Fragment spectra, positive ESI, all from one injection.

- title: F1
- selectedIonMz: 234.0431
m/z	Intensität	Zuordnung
84.081	1.00	C5H10N+
125.024	0.28	C6H5O3+
146.027	0.36	C5H8NO2S+ (loss of C3H4O3)
151.040	0.22	C8H7O3+ (loss of H5NO2S)
171.923	0.15
187.990	0.19
188.071	0.12
192.033	0.10	C6H10NO4S+ (loss of C2H2O)
203.912	0.09
215.985	0.12
216.067	0.10
216.103	0.17
219.975	0.09
220.018	0.10
Best ion formula, uncertain: C8H12NO5S+. This spectrum alone may not be enough to confirm it. (p = 0.70). Retention 8.0 min.
Candidates for C8H11NO5S [M+H]+, with the chance of each: 31% 3-acetyl-2-methyl-1,3-thiazolidine-2,4-dicarboxylic acid, CC(=O)N1C(C(=O)O)CSC1(C)C(=O)O; 3% COC(=O)C1CSC(C(=O)O)N1C(C)=O; 66% not listed

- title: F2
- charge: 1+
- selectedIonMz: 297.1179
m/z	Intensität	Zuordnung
57.034	0.69	C3H5O+
59.049	0.14	C3H7O+
71.049	0.39	C4H7O+
87.044	0.60	C4H7O2+
89.060	0.63	C4H9O2+
99.044	0.43	C5H7O2+
101.060	0.41	C5H9O2+
103.039	1.00	C4H7O3+
115.039	0.54	C5H7O3+
117.055	0.18	C5H9O3+
119.070	0.21	C5H11O3+
131.070	0.31	C6H11O3+
133.050	0.15	C5H9O4+
283.031	0.17
Best ion formula, uncertain: C11H21O9+. (p = 0.60). Retention 9.3 min.
Candidates for C11H20O9 [M+H]+, with the chance of each: 14% COC1OCC(O)C(OC2OC(CO)C(O)C2O)C1O; 6% COC1OCC(O)C(OC2OCC(O)C(O)C2O)C1O; 80% not listed

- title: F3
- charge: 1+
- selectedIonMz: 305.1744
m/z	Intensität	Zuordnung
69.034	0.62	C4H5O+
125.023	0.58	C6H5O3+
126.027	0.55
143.086	0.38	C11H11+
157.101	0.77	C12H13+
171.080	0.28	C12H11O+
185.133	0.39	C14H17+
199.112	0.72	C14H15O+
213.128	1.00	C15H17O+ (loss of C3H8O3)
227.107	0.50	C15H15O2+ (loss of C3H10O2)
241.123	0.97	C16H17O2+ (loss of C2H8O2)
259.095	0.25
287.104	0.25
287.148	0.79
Best ion formula, uncertain: C18H25O4+. (p = 0.84). Retention 8.8 min.

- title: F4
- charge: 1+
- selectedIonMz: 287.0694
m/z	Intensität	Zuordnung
98.060	0.21	C5H8NO+
126.037	0.05	C6H8NS+
138.037	0.47	C7H8NS+
156.048	0.07	C7H10NOS+
195.059	0.08	C9H11N2OS+ (loss of C2H4O4)
229.064	0.29	C9H13N2O3S+ (loss of C2H2O2)
241.064	0.55	C10H13N2O3S+ (loss of CH2O2)
259.075	1.00	C10H15N2O4S+ (loss of CO)
287.070	0.05	precursor
C11H15N2O5S+; most likely C11H14N2O5S as [M+H]+. No structure assigned. (p = 0.75). Retention 7.1 min.

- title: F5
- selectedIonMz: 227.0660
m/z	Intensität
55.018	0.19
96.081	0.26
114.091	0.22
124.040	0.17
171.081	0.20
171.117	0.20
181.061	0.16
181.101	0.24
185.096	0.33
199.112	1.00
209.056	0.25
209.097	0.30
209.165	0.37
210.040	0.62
Best ion formula, uncertain: C9H11N2O5+. Retention 9.2 min.

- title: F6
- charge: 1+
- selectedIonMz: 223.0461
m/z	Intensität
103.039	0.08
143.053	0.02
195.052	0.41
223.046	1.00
Losses from the precursor: CO to 195.052. Formula candidates: C8H15O3S2+ (59% of fragment height); C8H7N4O4+ (40% of fragment height). The first would be C8H14O3S2 as [M+H]+. Assuming C8H15O3S2+: fragment formulas: 195.052 C7H15O2S2+, 143.053 C7H11OS+, 103.039 C4H7O3+. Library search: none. Retention 8.0 min.

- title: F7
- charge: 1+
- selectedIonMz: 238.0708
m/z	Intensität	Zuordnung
84.044	0.09	C4H6NO+
114.055	0.36	C5H8NO2+
142.050	1.00	C6H8NO3+ (loss of C5H4O2)
164.071	0.19	C9H10NO2+ (loss of C2H2O3)
192.066	0.10	C10H10NO3+ (loss of CH2O2)
192.103	0.05
220.061	0.05	C11H10NO4+ (loss of H2O)
220.097	0.08
220.108	0.06
238.071	0.07	precursor
[M+H]+ of C11H11NO5; best candidate, uncertain: O=C(CN1C(=O)CCC1C(=O)O)c1ccco1. Likely class: Carboxylic acids and derivatives. (p = 0.66). Retention 9.2 min.
Candidates for C11H11NO5 [M+H]+, with the chance of each: 66% O=C(CN1C(=O)CCC1C(=O)O)c1ccco1; 34% not listed

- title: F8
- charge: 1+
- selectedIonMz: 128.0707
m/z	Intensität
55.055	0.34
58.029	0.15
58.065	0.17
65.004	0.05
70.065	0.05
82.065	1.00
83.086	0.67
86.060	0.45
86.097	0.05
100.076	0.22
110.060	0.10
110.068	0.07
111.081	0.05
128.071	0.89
Losses from the precursor: H2O to 110.060, CO to 100.076, C2H2O to 86.060, CH2O2 to 82.065. Fragments with one fitting formula: 110.060 C6H8NO+, 86.060 C4H8NO+, 82.065 C5H8N+, 58.065 C3H8N+, 58.029 C2H4NO+, 55.055 C4H7+. No confident formula. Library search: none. Retention 8.6 min.

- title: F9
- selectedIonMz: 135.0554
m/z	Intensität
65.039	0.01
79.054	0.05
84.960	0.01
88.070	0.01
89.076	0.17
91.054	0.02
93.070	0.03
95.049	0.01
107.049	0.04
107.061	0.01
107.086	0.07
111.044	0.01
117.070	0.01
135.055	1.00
Best ion formula, uncertain: C7H7N2O+. This spectrum alone may not be enough to confirm it. Retention 9.0 min.

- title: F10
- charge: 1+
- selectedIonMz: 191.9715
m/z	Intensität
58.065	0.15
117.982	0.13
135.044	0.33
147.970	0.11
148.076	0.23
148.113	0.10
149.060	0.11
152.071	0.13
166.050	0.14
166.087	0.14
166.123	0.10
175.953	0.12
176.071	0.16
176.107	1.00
No confident formula. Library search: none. Retention 7.6 min.

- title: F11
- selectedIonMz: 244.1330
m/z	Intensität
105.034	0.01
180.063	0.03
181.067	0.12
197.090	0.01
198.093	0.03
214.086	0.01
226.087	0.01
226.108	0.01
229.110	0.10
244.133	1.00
Best ion formula, uncertain: C15H18NO2+. Retention 9.4 min.

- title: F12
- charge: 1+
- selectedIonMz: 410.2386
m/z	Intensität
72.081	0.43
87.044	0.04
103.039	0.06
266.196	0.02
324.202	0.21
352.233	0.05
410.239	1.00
Formula candidates: C18H36NO9+ (100% of fragment height). Assuming C18H36NO9+: peaks explained: 352.233 C16H34NO7+, 324.202 C14H30NO7+, 266.196 C12H28NO5+, 103.039 C4H7O3+, 87.044 C4H7O2+. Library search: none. Retention 9.3 min.

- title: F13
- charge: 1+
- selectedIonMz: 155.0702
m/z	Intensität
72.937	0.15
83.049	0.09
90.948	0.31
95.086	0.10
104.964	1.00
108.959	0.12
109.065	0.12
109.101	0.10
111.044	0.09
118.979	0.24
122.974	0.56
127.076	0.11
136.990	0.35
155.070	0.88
Best ion formula, uncertain: C8H11O3+. A better scan would help confirm this. Some main peaks are unassigned, so the spectrum may be mixed. Retention 7.4 min.

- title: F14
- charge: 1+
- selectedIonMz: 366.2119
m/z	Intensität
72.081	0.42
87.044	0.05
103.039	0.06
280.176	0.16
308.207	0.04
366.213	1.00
Formula candidates: C16H32NO8+ (93% of fragment height). Assuming C16H32NO8+: peaks explained: 308.207 C14H30NO6+, 280.176 C12H26NO6+, 103.039 C4H7O3+, 87.044 C4H7O2+. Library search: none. Retention 7.8 min.

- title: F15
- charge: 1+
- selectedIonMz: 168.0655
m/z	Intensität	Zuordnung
69.070	0.07	C5H9+ (loss of C3HNO3)
94.065	0.07	C6H8N+ (loss of C2H2O3)
95.086	0.07
96.081	1.00	C6H10N+ (loss of C2O3)
105.070	0.09
120.081	0.13
122.060	0.29	C7H8NO+ (loss of CH2O2)
123.081	0.42
124.076	0.27	C7H10NO+ (loss of CO2)
140.071	0.07	C7H10NO2+ (loss of CO)
150.055	0.33	C8H8NO2+ (loss of H2O)
151.076	0.60
154.050	0.13	C7H8NO3+ (loss of CH2)
168.066	0.90	precursor
C8H10NO3+; most likely C8H9NO3 as [M+H]+. No structure assigned. (p = 0.85). Retention 9.4 min.
Candidates for C8H9NO3 [M+H]+, with the chance of each: 15% Pyridoxal, Cc1ncc(CO)c(C=O)c1O; 85% not listed

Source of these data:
Acquired on: Q Exactive HF
Preparation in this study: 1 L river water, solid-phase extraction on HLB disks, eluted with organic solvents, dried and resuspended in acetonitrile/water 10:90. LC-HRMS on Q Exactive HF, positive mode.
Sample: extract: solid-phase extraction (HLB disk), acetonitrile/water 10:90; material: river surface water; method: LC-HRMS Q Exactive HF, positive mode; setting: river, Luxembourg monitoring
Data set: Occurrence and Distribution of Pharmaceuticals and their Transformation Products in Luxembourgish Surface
